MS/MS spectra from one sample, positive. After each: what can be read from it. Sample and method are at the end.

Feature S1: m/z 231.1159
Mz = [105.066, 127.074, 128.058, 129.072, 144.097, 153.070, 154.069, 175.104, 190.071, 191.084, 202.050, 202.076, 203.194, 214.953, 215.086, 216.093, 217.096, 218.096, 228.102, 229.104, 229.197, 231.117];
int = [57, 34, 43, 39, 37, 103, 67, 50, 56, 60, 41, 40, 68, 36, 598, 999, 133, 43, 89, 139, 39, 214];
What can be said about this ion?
Candidate ion formulas, none certain: C18H15+ (score 0.81, explains 41%); C10H19N2O2S+ (score 0.18, explains 59%). Under C18H15+: fragments: 215.086 C17H11+, 191.084 C15H11+, 153.070 C12H9+. Neutral losses: C6H6 to 153.070. Eluted at 425 s.

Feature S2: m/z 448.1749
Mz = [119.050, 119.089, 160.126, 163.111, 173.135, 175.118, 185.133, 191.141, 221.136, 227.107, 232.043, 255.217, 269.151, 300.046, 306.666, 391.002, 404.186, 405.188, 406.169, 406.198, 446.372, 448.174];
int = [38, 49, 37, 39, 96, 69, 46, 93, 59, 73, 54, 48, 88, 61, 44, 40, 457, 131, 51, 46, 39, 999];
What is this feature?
Neutral losses: CO2 to 404.186. Eluted at 399 s.

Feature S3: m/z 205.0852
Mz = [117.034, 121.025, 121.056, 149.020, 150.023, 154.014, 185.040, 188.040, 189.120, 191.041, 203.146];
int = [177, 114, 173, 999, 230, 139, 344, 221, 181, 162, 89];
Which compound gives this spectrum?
C12H13O3+; most likely C12H12O3 as [M+H]+. No structure assigned. Some main peaks are unassigned, so the spectrum may be mixed. Eluted at 387 s.

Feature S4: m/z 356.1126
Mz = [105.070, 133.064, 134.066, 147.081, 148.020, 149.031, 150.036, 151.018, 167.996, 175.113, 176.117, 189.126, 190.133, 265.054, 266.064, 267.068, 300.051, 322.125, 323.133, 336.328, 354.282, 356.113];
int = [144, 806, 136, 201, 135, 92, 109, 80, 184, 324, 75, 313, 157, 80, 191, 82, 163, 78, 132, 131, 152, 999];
assignment = ["C8H9+", "C9H9O+", "", "C10H11O+", "", "", "C8H8NS+", "", "", "C12H15O+", "", "C13H17O+", "", "", "C16H12NOS+ (loss of C4H10S)", "", "C16H14NOS2+ (loss of C4H8)", "C20H20NOS+ (loss of H2S)", "", "", "", "precursor"]
What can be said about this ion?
Best ion formula, uncertain: C20H22NOS2+. Eluted at 424 s.

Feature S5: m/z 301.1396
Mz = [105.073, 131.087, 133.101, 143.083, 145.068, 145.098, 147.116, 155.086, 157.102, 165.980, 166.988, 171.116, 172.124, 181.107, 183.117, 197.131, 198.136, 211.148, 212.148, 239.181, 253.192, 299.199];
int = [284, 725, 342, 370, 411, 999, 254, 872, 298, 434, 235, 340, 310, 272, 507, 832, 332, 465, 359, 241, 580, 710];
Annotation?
Best ion formula, uncertain: C16H22NaO4+. Eluted at 388 s.

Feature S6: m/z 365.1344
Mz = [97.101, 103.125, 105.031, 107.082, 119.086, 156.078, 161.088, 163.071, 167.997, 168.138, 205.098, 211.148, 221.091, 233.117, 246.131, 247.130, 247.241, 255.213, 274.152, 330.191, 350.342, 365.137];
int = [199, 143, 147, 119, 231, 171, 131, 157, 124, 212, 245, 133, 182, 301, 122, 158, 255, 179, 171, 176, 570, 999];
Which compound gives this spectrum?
Ion formula C20H22NaO5+; adduct and structure open. This ion alone may not settle the call. Eluted at 375 s.

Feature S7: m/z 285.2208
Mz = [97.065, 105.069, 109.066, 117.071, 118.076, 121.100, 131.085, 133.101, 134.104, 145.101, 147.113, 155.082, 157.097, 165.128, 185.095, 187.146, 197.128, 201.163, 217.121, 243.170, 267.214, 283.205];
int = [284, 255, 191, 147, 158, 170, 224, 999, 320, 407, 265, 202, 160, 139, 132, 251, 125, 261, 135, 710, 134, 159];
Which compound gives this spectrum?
Ion formula C20H29O+; adduct and structure open. Eluted at 426 s.

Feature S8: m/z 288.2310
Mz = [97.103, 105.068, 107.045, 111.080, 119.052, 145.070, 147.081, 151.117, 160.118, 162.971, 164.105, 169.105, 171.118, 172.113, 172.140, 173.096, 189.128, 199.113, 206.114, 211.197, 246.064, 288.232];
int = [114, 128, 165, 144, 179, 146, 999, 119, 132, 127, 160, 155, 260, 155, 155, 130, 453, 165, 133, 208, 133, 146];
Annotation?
Best ion formula, uncertain: C19H30NO+. Some main peaks are unassigned, so the spectrum may be mixed. Eluted at 369 s.

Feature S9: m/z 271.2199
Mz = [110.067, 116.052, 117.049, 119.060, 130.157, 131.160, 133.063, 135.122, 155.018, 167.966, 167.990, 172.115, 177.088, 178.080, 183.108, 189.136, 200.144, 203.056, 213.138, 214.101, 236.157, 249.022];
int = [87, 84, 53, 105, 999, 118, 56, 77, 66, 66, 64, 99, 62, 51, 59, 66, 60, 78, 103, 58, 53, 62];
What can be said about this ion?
C15H31N2S+; most likely C15H30N2S as [M+H]+. No structure assigned. Some main peaks are unassigned, so the spectrum may be mixed. Eluted at 397 s.

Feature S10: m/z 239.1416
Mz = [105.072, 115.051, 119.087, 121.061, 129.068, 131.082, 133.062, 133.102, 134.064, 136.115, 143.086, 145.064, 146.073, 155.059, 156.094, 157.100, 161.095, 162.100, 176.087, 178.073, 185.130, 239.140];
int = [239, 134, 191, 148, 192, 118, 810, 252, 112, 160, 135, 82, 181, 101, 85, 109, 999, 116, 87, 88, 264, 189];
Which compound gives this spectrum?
Neutral losses: C6H6 to 161.095. Fragments with one fitting formula: 143.086 C11H11+. Eluted at 406 s.

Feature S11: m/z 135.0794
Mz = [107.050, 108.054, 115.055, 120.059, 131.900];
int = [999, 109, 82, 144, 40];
assignment = ["C7H7O+ (loss of C2H4)", "", "", "", ""]
Identity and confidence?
Best ion formula, uncertain: C9H11O+. Eluted at 418 s.
Candidates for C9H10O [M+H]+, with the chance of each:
  Chavicol, C=CCc1ccc(O)cc1 (0.07)
  2-ethyl-5-methyl-7-oxabicyclo[4.1.0]hepta-1,3,5-triene, CCc1ccc(C)c2c1O2 (0.04)
  something else (0.89)

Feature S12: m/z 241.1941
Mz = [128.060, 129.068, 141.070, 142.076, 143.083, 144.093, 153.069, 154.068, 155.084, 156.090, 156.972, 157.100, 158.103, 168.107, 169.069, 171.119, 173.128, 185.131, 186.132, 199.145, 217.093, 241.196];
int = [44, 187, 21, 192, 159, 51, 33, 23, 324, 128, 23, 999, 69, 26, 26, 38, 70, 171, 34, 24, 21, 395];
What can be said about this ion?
Candidate ion formulas, none certain: C18H25+ (score 0.81, explains 47%). Under C18H25+: main product ions: 185.131 C14H17+, 157.100 C12H13+, 155.084 C12H11+. Neutral losses: C4H8 to 185.131. Eluted at 400 s.

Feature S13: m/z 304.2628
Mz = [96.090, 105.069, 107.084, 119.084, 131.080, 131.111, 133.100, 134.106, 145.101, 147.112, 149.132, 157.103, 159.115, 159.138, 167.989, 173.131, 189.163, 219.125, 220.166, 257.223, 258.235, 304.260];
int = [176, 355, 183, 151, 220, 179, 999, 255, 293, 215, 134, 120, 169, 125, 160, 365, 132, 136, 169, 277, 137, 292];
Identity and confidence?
Ion formula C20H34NO+; adduct and structure open. Some main peaks are unassigned, so the spectrum may be mixed. Eluted at 417 s.

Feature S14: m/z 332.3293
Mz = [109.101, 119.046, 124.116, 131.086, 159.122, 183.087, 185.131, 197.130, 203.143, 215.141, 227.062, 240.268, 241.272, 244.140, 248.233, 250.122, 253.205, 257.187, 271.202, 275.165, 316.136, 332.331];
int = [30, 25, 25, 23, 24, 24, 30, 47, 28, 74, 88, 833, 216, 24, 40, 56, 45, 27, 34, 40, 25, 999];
assignment = ["", "", "", "", "", "", "", "", "", "", "", "C16H34N+ (loss of C7H8)", "", "", "", "", "", "", "", "", "", "precursor"]
What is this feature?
Tentatively Benzyl-dimethyl-tetradecylammonium, CCCCCCCCCCCCCC[N+](C)(C)Cc1ccccc1 or a related isomer (C23H42N, [M]+). Eluted at 390 s.
Candidates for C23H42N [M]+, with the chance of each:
  Benzyl-dimethyl-tetradecylammonium, CCCCCCCCCCCCCC[N+](C)(C)Cc1ccccc1 (0.57)
  something else (0.43)

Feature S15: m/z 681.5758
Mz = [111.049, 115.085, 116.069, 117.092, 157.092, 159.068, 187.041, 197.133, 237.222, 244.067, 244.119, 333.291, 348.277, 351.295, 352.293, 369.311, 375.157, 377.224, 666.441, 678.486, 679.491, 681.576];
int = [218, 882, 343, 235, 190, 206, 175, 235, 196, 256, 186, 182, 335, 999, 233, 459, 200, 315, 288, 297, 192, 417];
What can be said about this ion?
Best ion formula, uncertain: C40H77N2O6+. Eluted at 422 s.

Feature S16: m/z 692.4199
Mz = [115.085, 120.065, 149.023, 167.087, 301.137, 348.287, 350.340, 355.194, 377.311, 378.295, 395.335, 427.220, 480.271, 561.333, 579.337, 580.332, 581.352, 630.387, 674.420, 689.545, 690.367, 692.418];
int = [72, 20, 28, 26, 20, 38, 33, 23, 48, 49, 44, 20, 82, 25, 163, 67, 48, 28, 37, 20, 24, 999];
assignment = ["C5H11N2O+", "C4H10NO3+", "C8H5O3+", "", "", "", "", "", "", "", "", "", "C24H38N3O7+", "", "", "", "", "", "", "", "", "precursor"]
Best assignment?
Best ion formula, uncertain: C33H59N5NaO9+. This ion alone may not settle the call. Eluted at 387 s.

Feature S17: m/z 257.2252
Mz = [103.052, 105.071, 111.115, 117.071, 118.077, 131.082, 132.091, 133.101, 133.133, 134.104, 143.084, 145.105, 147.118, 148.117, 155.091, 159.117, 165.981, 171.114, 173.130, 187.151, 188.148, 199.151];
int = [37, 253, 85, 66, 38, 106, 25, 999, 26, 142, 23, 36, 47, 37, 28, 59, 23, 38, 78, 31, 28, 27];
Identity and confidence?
Candidate ion formulas, none certain: C19H29+ (score 0.48, explains 36%). Fragments with one fitting formula: 159.117 C12H15+, 133.101 C10H13+, 111.115 C8H15+. Eluted at 415 s.

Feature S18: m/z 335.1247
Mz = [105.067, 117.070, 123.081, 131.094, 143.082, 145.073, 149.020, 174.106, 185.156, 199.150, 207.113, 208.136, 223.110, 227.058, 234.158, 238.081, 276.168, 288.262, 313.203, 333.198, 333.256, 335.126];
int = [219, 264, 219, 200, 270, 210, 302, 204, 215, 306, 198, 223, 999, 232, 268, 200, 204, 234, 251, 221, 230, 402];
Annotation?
Best ion formula, uncertain: C19H20NaO4+. Some main peaks are unassigned, so the spectrum may be mixed. Eluted at 384 s.

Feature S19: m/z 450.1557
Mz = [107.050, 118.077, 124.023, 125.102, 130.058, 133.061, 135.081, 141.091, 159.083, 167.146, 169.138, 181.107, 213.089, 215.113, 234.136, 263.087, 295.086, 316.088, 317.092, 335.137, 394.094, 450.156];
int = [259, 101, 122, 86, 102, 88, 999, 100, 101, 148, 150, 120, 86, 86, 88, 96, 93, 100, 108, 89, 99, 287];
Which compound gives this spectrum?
Fragments with one fitting formula: 107.050 C7H7O+. Eluted at 419 s.

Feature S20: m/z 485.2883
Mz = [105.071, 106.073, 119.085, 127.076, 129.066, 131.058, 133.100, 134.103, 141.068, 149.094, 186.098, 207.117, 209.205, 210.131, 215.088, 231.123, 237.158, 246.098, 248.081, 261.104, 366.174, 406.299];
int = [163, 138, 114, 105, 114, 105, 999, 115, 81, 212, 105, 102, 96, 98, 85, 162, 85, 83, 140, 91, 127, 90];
assignment = ["C8H9+", "", "C9H11+ from *c1ccc(CCC)cc1", "C7H11O2+", "", "", "C10H13+", "", "", "", "", "C16H15+", "", "", "", "C11H19O5+", "", "", "", "", "", ""]
Which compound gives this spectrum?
[M+H]+ of C29H40O6, probably CCCc1ccc(C2OC(C(O)CO)C3OC(c4ccc(CCC)cc4)OC(CCC)C3O2)cc1. A better scan would help confirm this. Eluted at 423 s.
Candidates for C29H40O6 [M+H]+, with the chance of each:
  CCCc1ccc(C2OC(C(O)CO)C3OC(c4ccc(CCC)cc4)OC(CCC)C3O2)cc1 (0.79)
  something else (0.21)

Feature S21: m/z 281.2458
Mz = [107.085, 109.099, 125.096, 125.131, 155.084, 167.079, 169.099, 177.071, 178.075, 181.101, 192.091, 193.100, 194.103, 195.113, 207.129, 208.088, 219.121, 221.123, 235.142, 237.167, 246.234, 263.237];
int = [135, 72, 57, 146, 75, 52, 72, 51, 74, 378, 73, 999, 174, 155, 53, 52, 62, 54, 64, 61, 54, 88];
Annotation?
Fragments with one fitting formula: 125.131 C9H17+, 107.085 C8H11+. Eluted at 373 s.

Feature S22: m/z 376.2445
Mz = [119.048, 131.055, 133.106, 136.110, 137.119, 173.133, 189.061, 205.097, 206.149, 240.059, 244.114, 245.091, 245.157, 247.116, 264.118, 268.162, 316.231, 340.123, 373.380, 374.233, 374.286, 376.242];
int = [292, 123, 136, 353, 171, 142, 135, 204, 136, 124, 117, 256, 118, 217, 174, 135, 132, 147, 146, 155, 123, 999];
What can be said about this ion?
Best ion formula, uncertain: C20H35NNaO4+. A better scan would help confirm this. Eluted at 413 s.

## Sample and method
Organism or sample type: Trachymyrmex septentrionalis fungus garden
MS platform: maXis
Preparation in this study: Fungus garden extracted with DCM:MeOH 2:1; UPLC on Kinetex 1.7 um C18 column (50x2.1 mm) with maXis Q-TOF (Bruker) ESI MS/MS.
Extract: DCM:MeOH 2:1
Method: C18 UHPLC, maXis Q-TOF ESI
Material: fungus garden
Project: 20180213 NSF FGA metadata MassIVE
Repository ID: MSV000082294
